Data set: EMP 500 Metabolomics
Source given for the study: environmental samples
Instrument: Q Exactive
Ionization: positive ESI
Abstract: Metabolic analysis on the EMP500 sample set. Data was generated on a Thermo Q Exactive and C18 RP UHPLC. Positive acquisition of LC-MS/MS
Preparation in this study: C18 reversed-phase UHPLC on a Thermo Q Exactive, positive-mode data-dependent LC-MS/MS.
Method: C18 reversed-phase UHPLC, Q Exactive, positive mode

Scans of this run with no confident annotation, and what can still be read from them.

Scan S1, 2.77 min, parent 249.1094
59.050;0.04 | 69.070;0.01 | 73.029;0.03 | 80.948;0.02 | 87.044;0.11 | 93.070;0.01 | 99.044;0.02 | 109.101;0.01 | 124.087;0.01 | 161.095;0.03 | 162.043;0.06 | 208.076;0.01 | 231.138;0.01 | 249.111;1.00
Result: Ion formula probably C12H18NaO4+. A better scan would help confirm this. (p = 0.75).
Ranked candidates for C12H18O4 [M+Na]+: 1,3-Butyleneglycol dimethacrylate, C=C(C)C(=O)OCCC(C)OC(=O)C(=C)C: 0.18; Dibutyl squarate, CCCCOc1c(OCCCC)c(=O)c1=O: 0.07; not listed: 0.75
Assigned peaks: 59.050 C3H7O+; 69.070 C5H9+; 73.029 C3H5O2+; 87.044 C4H7O2+; 93.070 C7H9+; 99.044 C5H7O2+; 109.101 C8H13+; 161.095 C11H13O+ (CH5NaO3 lost); 249.111 C12H18NaO4+ precursor

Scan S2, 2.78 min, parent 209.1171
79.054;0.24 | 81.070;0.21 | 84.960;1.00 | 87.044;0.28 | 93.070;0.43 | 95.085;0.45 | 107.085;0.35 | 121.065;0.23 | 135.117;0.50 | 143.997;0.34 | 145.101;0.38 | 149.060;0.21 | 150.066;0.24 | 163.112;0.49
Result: The ion is C12H17O3+. (p = 1.00).
Assigned peaks: 79.054 C6H7+; 81.070 C6H9+; 87.044 C4H7O2+; 93.070 C7H9+; 95.085 C7H11+; 107.085 C8H11+; 121.065 C8H9O+ (C4H8O2 lost); 135.117 C10H15+ (C2H2O3 lost); 145.101 C11H13+ (CH2O2 + H2O lost); 149.060 C9H9O2+ (C3H8O lost); 163.112 C11H15O+ (CH2O2 lost)

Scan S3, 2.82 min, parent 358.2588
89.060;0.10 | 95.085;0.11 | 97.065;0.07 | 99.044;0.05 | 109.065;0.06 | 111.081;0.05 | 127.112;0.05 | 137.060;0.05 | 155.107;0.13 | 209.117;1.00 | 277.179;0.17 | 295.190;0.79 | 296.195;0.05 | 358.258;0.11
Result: Ion C19H36NO5+, likely [M+NH4]+ of C19H32O5; structure open. A better scan would help confirm this. (p = 0.80).
Assigned peaks: 95.085 C7H11+; 97.065 C6H9O+; 99.044 C5H7O2+; 109.065 C7H9O+; 111.081 C7H11O+; 127.112 C8H15O+; 137.060 C8H9O2+; 155.107 C9H15O2+; 277.179 C17H25O3+ (C2H11NO2 lost); 295.190 C17H27O4+ (C2H9NO lost); 358.258 C19H36NO5+ precursor

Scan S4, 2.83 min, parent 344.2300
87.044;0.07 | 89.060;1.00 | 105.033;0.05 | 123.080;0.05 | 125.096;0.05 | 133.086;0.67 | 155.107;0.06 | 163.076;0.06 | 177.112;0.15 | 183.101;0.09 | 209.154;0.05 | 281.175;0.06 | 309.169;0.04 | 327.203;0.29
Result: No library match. Formula: undetermined. Losses from the precursor: NH3 to 327.203. Low-mass fragments fit 155.107 C9H15O2+, 89.060 C4H9O2+, 87.044 C4H7O2+. Commonly read as 89.060 (polyethylene glycol unit), though other structures fit.

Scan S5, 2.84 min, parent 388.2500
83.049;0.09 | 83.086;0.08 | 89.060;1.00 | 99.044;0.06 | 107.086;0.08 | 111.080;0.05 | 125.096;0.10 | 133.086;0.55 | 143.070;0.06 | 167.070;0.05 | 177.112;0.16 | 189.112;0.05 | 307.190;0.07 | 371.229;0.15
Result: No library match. Ranked ion formulas (unconfirmed): C20H38NO4S+, score 0.35. Low-mass fragments fit 143.070 C7H11O3+, 111.080 C7H11O+, 107.086 C8H11+, 89.060 C4H9O2+, 83.086 C6H11+, 83.049 C5H7O+. Commonly read as 89.060 (polyethylene glycol unit), though other structures fit.

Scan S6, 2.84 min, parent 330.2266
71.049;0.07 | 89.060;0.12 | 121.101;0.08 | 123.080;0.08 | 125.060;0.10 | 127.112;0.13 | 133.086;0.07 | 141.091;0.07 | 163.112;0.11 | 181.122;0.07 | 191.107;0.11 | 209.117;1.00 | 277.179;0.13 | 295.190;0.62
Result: Ion C17H32NO5+, likely [M+NH4]+ of C17H28O5; structure open. (p = 0.97).
Assigned peaks: 71.049 C4H7O+; 121.101 C9H13+; 123.080 C8H11O+; 125.060 C7H9O2+; 127.112 C8H15O+; 141.091 C8H13O2+; 163.112 C11H15O+; 181.122 C11H17O2+; 277.179 C17H25O3+ (2 H2O + NH3 lost); 295.190 C17H27O4+ (H2O + NH3 lost)

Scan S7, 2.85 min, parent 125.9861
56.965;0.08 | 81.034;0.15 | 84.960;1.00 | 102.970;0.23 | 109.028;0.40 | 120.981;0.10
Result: Likely calcium adduct ion: CaC3H4NO2+. (p = 0.65)

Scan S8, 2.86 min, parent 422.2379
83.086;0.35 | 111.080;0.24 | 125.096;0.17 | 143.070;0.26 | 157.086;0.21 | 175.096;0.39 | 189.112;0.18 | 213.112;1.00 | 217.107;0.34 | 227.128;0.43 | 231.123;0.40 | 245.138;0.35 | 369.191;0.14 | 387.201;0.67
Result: Ion formula probably C19H36NO9+.
Assigned peaks: 83.086 C6H11+; 111.080 C7H11O+; 125.096 C8H13O+; 143.070 C7H11O3+; 157.086 C8H13O3+; 175.096 C8H15O4+; 189.112 C9H17O4+; 213.112 C11H17O4+; 217.107 C10H17O5+; 227.128 C12H19O4+; 231.123 C11H19O5+; 245.138 C12H21O5+; 369.191 C19H29O7+ (2 H2O + NH3 lost); 387.201 C19H31O8+ (H2O + NH3 lost)

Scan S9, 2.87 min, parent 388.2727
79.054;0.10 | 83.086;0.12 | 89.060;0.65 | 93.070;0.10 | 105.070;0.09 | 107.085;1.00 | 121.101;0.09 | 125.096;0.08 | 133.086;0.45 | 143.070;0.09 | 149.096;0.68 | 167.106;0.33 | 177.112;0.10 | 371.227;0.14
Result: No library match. Formula: undetermined. Low-mass fragments fit 149.096 C10H13O+, 121.101 C9H13+, 107.085 C8H11+, 105.070 C8H9+, 93.070 C7H9+, 89.060 C4H9O2+, 83.086 C6H11+, 79.054 C6H7+. Commonly read as 89.060 (polyethylene glycol unit), though other structures fit.

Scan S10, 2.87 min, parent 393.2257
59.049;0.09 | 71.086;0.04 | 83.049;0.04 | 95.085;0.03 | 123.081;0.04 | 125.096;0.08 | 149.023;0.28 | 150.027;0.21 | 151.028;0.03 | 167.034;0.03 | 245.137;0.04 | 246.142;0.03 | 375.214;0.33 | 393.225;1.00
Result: Ion C22H33O6+, likely [M+H]+ of C22H32O6; structure open. A better scan would help confirm this. (p = 0.77).
Assigned peaks: 59.049 C3H7O+; 71.086 C5H11+; 83.049 C5H7O+; 95.085 C7H11+; 123.081 C8H11O+; 125.096 C8H13O+; 149.023 C8H5O3+; 167.034 C8H7O4+; 245.137 C12H21O5+; 393.225 C22H33O6+ precursor

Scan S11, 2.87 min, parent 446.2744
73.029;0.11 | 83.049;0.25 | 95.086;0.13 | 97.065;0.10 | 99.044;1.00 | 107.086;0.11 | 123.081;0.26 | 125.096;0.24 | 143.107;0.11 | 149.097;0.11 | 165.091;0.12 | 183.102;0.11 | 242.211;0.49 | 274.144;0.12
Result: Ion formula probably C22H40NO8+. (p = 0.59).
Assigned peaks: 73.029 C3H5O2+; 83.049 C5H7O+; 95.086 C7H11+; 97.065 C6H9O+; 99.044 C5H7O2+; 107.086 C8H11+; 123.081 C8H11O+; 125.096 C8H13O+; 143.107 C8H15O2+; 149.097 C10H13O+; 165.091 C10H13O2+; 183.102 C10H15O3+; 242.211 C14H28NO2+

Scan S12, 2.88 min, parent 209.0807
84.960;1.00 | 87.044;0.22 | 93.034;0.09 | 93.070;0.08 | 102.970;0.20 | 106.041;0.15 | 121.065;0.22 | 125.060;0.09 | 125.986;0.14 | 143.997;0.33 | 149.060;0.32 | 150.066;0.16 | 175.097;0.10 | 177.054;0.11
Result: The ion is C11H13O4+. Possibly formed in the source. Some main peaks are unassigned, so the spectrum may be mixed.

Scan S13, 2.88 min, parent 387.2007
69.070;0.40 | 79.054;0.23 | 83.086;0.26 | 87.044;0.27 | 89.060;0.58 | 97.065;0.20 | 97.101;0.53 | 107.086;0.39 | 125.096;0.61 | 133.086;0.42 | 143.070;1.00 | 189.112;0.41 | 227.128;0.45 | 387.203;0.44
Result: Ion formula probably C19H31O8+. A better scan would help confirm this. (p = 0.84).
Assigned peaks: 69.070 C5H9+; 79.054 C6H7+; 83.086 C6H11+; 87.044 C4H7O2+; 89.060 C4H9O2+; 97.065 C6H9O+; 97.101 C7H13+; 107.086 C8H11+; 125.096 C8H13O+; 133.086 C6H13O3+; 143.070 C7H11O3+; 189.112 C9H17O4+; 227.128 C12H19O4+; 387.203 C19H31O8+ precursor

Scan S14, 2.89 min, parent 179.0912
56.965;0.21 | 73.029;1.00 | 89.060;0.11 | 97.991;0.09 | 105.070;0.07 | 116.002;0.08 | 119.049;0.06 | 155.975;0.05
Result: Ion formula probably C7H15O5+. (p = 0.63).
Ranked candidates for C7H14O5 [M+H]+: 2-[2-(2-hydroxyethoxy)ethoxy]ethyl formate, O=COCCOCCOCCO: 0.40; not listed: 0.60
Assigned peaks: 73.029 C3H5O2+; 89.060 C4H9O2+ (C3H6O3 lost)

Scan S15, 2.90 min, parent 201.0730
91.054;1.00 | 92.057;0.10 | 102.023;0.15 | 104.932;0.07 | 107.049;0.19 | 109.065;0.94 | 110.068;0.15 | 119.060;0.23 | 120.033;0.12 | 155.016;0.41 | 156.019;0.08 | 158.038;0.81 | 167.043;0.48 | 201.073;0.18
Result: Ion formula probably C7H14NaO5+. This ion alone may not settle the call. Some main peaks are unassigned, so the spectrum may be mixed.
